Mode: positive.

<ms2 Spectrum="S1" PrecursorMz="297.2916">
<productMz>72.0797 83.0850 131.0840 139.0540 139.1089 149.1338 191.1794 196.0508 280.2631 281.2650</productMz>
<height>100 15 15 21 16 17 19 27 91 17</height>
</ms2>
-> Small ions: 83.0850 C6H11+. Observed at 794 s.

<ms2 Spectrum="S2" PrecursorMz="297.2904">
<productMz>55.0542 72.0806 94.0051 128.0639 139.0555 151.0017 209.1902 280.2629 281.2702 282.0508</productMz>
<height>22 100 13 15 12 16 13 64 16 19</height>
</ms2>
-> C18H37N2O+; most likely C18H36N2O as [M+H]+. No structure assigned. Confidence 0.70. Observed at 794 s.
Assigned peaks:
- 280.2629 C18H34NO+
- 209.1902 C14H25O+
- 72.0806 C4H10N+
- 55.0542 C4H7+

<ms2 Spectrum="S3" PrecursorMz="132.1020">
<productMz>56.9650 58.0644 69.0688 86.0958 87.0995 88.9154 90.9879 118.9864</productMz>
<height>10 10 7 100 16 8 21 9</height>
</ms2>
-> C6H14NO2+; most likely C6H13NO2 as [M+H]+. No structure assigned. Class: Carboxylic acids and derivatives. A better scan would help confirm this. Confidence 0.92. Observed at 795 s.
Assigned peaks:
- 86.0958 C5H12N+
- 58.0644 C3H8N+
Candidates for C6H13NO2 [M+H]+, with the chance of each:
- 31% Leucine, CC(C)CC(N)C(=O)O
- 4% Isoleucine, CCC(C)C(N)C(=O)O
- 65% other

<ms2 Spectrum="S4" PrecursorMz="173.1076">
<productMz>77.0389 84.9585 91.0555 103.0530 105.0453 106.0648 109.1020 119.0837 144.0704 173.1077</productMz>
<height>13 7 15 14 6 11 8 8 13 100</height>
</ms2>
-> Composition C11H13N2+; not identified further. A better scan would help confirm this. Observed at 796 s.

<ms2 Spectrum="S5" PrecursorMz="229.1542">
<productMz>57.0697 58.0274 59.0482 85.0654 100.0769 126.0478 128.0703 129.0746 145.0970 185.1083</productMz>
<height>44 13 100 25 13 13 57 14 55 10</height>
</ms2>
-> C11H21N2O3+; most likely C11H20N2O3 as [M+H]+. No structure assigned. A better scan would help confirm this. Confidence 0.77. Observed at 797 s.
Assigned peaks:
- 145.0970 C6H13N2O2+
- 128.0703 C6H10NO2+
- 85.0654 C5H9O+
- 59.0482 C3H7O+
- 57.0697 C4H9+

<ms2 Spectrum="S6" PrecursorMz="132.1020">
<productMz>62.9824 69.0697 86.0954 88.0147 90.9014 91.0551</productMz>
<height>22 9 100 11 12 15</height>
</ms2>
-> Composition C6H14NO2+; not identified further. A better scan would help confirm this. Observed at 797 s.

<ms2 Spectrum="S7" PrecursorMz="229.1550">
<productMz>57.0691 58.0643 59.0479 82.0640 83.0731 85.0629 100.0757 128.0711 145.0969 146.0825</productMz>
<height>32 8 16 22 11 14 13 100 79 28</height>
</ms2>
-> C11H21N2O3+; most likely C11H20N2O3 as [M+H]+. No structure assigned. A better scan would help confirm this. Confidence 0.77. Observed at 797 s.
Assigned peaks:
- 145.0969 C6H13N2O2+
- 128.0711 C6H10NO2+
- 100.0757 C5H10NO+
- 58.0643 C3H8N+
- 57.0691 C4H9+

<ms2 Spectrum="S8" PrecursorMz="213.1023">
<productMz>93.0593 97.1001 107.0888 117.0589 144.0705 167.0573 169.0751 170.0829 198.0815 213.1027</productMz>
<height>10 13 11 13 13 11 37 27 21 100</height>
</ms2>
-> C13H13N2O+; most likely C13H12N2O as [M+H]+. No structure assigned. Observed at 798 s.

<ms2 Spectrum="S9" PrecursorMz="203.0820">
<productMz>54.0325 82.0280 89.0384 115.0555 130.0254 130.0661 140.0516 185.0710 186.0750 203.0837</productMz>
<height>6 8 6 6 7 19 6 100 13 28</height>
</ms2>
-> Likely Vasicinone, O=c1c2ccccc2nc2n1CCC2O (C11H10N2O2, [M+H]+). Class: Diazanaphthalenes. A better scan would help confirm this. Confidence 0.83. Observed at 798 s.
Assigned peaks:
- 203.0837 C11H11N2O2+ (precursor)
- 185.0710 C11H9N2O+
- 130.0661 C9H8N+
- 89.0384 C7H5+
- 82.0280 C4H4NO+
Candidates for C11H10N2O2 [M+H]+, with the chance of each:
- 83% Vasicinone, O=c1c2ccccc2nc2n1CCC2O
- 17% other

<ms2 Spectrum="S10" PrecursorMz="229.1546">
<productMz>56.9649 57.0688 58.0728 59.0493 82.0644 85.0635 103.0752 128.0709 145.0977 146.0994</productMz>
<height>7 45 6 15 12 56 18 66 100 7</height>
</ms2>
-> C11H21N2O3+; most likely C11H20N2O3 as [M+H]+. No structure assigned. A better scan would help confirm this. Confidence 0.77. Observed at 798 s.
Assigned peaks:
- 145.0977 C6H13N2O2+
- 128.0709 C6H10NO2+
- 103.0752 C5H11O2+
- 82.0644 C5H8N+
- 59.0493 C3H7O+

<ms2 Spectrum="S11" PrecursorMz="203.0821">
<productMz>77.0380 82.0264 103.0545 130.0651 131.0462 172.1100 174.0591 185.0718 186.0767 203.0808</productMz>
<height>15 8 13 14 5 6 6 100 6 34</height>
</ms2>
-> Tentatively Vasicinone, O=c1c2ccccc2nc2n1CCC2O (C11H10N2O2, [M+H]+). Class: Diazanaphthalenes. Confidence 0.64. Observed at 799 s.
Assigned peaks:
- 203.0808 C11H11N2O2+ (precursor)
- 185.0718 C11H9N2O+
- 130.0651 C9H8N+
- 103.0545 C8H7+
- 77.0380 C6H5+
Candidates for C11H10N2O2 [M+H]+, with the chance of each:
- 64% Vasicinone, O=c1c2ccccc2nc2n1CCC2O
- 36% other

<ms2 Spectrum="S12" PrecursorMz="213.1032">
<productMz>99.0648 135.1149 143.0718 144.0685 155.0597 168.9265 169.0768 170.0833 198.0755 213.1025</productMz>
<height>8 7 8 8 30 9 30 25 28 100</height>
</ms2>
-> C13H13N2O+; most likely C13H12N2O as [M+H]+. No structure assigned. A better scan would help confirm this. Confidence 0.80. Observed at 800 s.
Assigned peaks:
- 213.1025 C13H13N2O+ (precursor)
- 170.0833 C11H10N2+•
- 169.0768 C11H9N2+
- 155.0597 C10H7N2+
- 144.0685 C9H8N2+•
Candidates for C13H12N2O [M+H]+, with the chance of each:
- 24% Harmine, COc1ccc2c(c1)[nH]c1c(C)nccc12
- 9% 6-Methoxyharman, COc1ccc2[nH]c3c(C)nccc3c2c1
- 4% 7-methoxy-1-methyl-2H-pyrido[3,4-b]indole, COc1ccc2c3cc[nH]c(C)c-3nc2c1
- 63% other

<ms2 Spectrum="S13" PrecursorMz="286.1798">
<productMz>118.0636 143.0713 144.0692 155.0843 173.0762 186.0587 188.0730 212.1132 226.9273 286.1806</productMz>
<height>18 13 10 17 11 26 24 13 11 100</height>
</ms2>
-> Composition C18H24NO2+; not identified further. A better scan would help confirm this. Observed at 801 s.

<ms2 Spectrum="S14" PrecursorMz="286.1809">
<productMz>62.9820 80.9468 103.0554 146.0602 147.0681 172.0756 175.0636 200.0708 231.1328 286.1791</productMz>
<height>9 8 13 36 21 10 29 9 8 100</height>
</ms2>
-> Ion formula probably C18H24NO2+. Observed at 802 s.

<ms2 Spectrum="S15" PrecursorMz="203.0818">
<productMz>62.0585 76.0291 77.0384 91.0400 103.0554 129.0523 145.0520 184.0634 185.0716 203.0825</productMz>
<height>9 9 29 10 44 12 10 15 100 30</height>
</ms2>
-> Tentatively Vasicinone, O=c1c2ccccc2nc2n1CCC2O (C11H10N2O2, [M+H]+). Class: Diazanaphthalenes. Confidence 0.58. Observed at 802 s.
Assigned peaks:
- 203.0825 C11H11N2O2+ (precursor)
- 185.0716 C11H9N2O+
- 184.0634 C11H8N2O+•
- 103.0554 C8H7+
- 77.0384 C6H5+
Candidates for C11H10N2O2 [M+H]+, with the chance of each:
- 58% Vasicinone, O=c1c2ccccc2nc2n1CCC2O
- 42% other

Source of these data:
Species: Pseudomonas aeruginosa
MS platform: timsTOF Pro
Method: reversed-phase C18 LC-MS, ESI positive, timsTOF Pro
Extract: methanol
Time: grown to OD600 about 2
Strain: isolate ZG302383
Material: bacterial cell pellet
Medium: LB medium
Dataset: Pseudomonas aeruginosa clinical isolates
Keywords: Pseudomonas aeruginosa
